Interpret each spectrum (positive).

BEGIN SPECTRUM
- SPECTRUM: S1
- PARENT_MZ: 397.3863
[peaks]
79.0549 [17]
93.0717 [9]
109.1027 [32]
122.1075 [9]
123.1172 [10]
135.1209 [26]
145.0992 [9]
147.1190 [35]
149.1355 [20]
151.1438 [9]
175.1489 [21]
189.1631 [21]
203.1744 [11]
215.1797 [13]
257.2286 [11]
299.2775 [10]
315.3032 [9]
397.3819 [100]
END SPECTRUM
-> Low-mass fragments fit 123.1172 C9H15+, 79.0549 C6H7+. No formula scored well. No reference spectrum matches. RT 9.8 min.

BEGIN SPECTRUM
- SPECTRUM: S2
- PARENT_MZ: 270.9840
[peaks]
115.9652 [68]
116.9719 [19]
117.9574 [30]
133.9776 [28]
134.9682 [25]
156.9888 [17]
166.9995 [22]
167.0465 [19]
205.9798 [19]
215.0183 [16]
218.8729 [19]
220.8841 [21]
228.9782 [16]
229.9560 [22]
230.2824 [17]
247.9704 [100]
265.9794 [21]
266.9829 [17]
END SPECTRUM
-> Likely inorganic or metal-containing ion. RT 12.4 min.

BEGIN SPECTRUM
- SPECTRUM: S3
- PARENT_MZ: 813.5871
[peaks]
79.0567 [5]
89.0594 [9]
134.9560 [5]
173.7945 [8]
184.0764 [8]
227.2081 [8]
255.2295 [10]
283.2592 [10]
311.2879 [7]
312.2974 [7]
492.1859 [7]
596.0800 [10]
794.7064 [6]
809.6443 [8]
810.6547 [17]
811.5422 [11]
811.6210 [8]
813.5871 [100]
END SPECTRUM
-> Low-mass fragments fit 89.0594 C4H9O2+. Often a marker: 89.0594 (polyethylene glycol unit); isomers are possible. No formula scored well. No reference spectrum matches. RT 10.1 min.

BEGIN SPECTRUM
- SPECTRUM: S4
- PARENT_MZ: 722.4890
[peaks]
251.0478 [21] C12H12O4P+
327.0770 [20] C18H16O4P+
383.1408 [10] C22H24O4P+
384.1420 [7]
439.2041 [44] C26H32O4P+
440.2088 [11]
441.2141 [6]
495.2649 [81] C30H40O4P+
496.2711 [17]
551.3259 [16]
552.3232 [15] C33H47NO4P+ loss of C11H22O
607.3925 [28] C38H56O4P+ loss of C6H13NO
608.3967 [6]
663.4520 [100] C42H64O4P+ loss of C2H5NO
664.4556 [21]
665.4670 [7] C42H66O4P+ loss of C2H3NO
685.4334 [82]
686.4364 [14]
END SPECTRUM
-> Best ion formula, uncertain: C44H69NO5P+. RT 9.8 min.

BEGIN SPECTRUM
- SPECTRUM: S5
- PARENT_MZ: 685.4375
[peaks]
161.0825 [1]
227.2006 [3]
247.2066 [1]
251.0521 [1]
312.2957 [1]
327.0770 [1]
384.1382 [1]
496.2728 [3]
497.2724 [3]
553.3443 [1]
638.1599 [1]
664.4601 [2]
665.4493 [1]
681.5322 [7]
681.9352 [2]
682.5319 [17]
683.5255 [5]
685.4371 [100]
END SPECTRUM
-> Best ion formula, uncertain: C42H63NaO4P+. This ion alone may not settle the call. RT 9.8 min.

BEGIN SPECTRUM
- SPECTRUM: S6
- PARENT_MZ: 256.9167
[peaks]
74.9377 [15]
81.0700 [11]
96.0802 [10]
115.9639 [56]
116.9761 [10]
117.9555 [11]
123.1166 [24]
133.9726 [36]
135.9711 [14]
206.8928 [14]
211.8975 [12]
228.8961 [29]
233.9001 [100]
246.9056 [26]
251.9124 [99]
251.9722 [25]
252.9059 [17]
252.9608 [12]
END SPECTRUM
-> Likely inorganic or metal-containing ion. RT 10.1 min.

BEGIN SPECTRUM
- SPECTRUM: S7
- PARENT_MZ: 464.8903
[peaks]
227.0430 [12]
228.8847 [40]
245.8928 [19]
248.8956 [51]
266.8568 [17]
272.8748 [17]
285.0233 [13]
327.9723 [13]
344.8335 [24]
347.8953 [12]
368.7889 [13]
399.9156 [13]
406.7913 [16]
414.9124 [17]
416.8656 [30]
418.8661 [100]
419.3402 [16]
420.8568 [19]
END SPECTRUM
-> Likely inorganic or metal-containing ion. RT 12.8 min.

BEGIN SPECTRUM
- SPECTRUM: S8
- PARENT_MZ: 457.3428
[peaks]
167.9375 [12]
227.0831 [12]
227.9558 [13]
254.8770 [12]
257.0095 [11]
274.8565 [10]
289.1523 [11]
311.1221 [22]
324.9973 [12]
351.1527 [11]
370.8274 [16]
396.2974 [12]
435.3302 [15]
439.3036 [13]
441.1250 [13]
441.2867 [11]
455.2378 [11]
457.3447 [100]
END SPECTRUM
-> Ion formula C24H51NaO4P+; adduct and structure open. This ion alone may not settle the call. Much of the strong signal is not assigned to this ion. RT 11.6 min.

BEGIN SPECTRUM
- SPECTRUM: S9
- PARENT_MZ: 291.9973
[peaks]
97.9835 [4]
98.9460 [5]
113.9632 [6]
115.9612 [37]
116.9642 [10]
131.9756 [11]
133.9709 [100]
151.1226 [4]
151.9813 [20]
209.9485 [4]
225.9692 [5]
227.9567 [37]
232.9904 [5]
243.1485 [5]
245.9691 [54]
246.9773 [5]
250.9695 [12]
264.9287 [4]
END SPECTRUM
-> Likely inorganic or metal-containing ion. RT 12.7 min.

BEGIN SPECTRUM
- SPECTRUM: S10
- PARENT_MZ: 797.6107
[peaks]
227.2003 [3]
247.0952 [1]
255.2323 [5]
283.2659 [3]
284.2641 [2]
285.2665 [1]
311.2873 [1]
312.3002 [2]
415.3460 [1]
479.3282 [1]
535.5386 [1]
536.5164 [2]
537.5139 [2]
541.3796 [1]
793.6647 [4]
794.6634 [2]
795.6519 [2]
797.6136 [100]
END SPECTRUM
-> Best ion formula, uncertain: C44H86NaO10+. This ion alone may not settle the call. RT 11.7 min.

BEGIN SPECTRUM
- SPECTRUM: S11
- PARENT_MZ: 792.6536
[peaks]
141.0431 [3]
184.0741 [8]
227.2014 [43] C14H27O2+
228.2119 [4]
255.2316 [99] C16H31O2+
256.2329 [6]
264.2713 [5]
283.2650 [100]
284.2691 [16]
290.0937 [3]
311.2961 [42] C20H39O2+
312.2993 [5]
420.1100 [3]
432.1621 [3]
602.3461 [3]
775.5972 [3]
789.4452 [3]
792.6584 [68] C44H90NO10+ precursor
END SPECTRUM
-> Best ion formula, uncertain: C44H90NO10+. Class: Glycerolipids. RT 11.8 min.

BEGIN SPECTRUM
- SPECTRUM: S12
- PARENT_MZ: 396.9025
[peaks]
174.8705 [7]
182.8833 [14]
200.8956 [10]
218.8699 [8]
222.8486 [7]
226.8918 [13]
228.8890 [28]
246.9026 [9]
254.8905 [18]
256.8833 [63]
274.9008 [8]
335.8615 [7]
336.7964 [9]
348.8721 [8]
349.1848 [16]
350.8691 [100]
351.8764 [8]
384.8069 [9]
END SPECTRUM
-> Likely inorganic or metal-containing ion. RT 10.3 min.

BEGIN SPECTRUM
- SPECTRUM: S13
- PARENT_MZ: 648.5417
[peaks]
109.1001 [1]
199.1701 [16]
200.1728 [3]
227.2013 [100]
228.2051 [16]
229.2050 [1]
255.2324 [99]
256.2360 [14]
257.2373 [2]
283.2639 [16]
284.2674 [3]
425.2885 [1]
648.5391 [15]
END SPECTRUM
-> Candidate ion formulas, none certain: C36H74NO8+, score 0.63. If C36H74NO8+: fragments: 283.2639 C18H35O2+, 255.2324 C16H31O2+, 227.2013 C14H27O2+, 199.1701 C12H23O2+. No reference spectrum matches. RT 9.2 min.

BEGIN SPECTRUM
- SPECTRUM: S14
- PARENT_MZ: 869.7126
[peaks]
98.9844 [100] H4O4P+
111.1215 [2]
116.9963 [8]
133.0840 [2]
171.0103 [2]
205.1013 [1]
227.1803 [1]
267.1727 [23] C12H28O4P+
268.1648 [2]
286.0800 [2]
311.2867 [3]
435.3613 [29]
436.3625 [5]
565.2713 [2]
593.2714 [2]
724.5063 [2]
866.6697 [2]
867.6534 [45]
END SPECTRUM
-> Tentatively Tris(2-ethylhexyl)phosphate, CCCCC(CC)COP(=O)(OCC(CC)CCCC)OCC(CC)CCCC (C24H51O4P, [2M+H]+). This ion alone may not settle the call. RT 11.9 min.

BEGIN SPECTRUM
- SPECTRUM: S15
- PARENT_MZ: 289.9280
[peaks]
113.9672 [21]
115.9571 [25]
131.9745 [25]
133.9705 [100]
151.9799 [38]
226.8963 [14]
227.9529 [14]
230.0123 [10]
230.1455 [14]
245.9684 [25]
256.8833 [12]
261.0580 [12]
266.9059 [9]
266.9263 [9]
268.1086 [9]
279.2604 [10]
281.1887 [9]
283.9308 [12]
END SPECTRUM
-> Likely inorganic or metal-containing ion. RT 12.6 min.

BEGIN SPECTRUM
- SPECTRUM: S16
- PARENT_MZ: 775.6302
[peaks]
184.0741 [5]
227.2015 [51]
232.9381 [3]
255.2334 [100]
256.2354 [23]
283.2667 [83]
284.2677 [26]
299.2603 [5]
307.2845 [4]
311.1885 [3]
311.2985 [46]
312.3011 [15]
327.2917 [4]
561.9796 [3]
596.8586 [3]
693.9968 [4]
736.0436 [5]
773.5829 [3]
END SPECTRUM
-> Best ion formula, uncertain: C44H87O10+. This ion alone may not settle the call. Much of the strong signal is not assigned to this ion. RT 11.8 min.

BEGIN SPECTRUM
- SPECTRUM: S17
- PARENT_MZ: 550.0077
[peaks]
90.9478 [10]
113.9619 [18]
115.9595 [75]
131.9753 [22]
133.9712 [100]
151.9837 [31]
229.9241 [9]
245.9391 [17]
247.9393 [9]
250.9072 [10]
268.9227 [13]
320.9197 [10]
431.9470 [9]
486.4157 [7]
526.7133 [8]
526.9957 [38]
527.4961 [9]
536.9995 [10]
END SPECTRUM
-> Likely inorganic or metal-containing ion. RT 13.0 min.

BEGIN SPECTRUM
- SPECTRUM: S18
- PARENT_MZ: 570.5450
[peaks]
81.0702 [10] C6H9+
95.0852 [4] C7H11+
142.0863 [4]
254.2851 [6] C17H36N+
266.2872 [24]
267.2876 [4]
268.2618 [4]
284.2965 [34] C18H38NO+
285.2979 [5]
286.2796 [5]
287.2620 [4]
302.3021 [5]
534.5242 [18] C35H68NO2+ loss of 2 H2O
535.5289 [7]
552.5367 [100] C35H70NO3+ loss of H2O
553.5370 [41]
554.5287 [5]
570.5458 [48] C35H72NO4+ precursor
END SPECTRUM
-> A weak lead: Cer 35:0;O3, C35H71NO4, [M+H]+. RT 9.3 min.

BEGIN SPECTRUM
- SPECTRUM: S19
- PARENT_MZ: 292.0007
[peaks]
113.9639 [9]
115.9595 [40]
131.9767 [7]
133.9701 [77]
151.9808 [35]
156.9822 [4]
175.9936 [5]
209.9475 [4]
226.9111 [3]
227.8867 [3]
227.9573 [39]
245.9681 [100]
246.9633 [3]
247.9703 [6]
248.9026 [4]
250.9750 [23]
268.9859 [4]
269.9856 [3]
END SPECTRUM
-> Likely inorganic or metal-containing ion. RT 12.7 min.

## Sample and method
Species: Homo sapiens
MS platform: maXis
Study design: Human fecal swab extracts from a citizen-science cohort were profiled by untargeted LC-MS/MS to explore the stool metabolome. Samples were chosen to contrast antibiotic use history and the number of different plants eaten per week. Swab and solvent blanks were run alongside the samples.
Extract: 90% ethanol
Material: feces (swab extract)
Data set: AMG 500 09202016
Keywords: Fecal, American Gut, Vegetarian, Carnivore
